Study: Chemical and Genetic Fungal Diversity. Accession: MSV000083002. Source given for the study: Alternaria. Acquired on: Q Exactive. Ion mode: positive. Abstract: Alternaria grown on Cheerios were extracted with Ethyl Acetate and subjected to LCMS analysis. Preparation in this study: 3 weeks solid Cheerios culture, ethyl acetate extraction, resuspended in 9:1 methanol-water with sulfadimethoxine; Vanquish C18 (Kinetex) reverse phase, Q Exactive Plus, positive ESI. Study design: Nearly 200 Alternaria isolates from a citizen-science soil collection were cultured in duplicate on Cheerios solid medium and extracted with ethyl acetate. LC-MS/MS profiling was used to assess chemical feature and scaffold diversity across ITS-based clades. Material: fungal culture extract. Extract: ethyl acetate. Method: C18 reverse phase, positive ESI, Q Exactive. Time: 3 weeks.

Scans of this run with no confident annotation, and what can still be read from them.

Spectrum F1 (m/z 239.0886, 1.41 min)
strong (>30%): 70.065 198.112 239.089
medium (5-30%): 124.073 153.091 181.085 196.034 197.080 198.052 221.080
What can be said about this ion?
Low-mass fragments fit 70.065 C4H8N+.

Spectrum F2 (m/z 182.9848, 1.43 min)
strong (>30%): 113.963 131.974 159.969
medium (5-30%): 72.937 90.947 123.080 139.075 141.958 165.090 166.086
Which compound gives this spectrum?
Reads as iron adduct ion (FeC5H7N2O2+). This scan alone may not settle the call. Confidence 0.92.

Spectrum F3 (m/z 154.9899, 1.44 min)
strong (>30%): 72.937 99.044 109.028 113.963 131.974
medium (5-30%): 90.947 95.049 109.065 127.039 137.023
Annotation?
Reads as iron adduct ion (FeC4H7N2O+). Confidence 0.93.
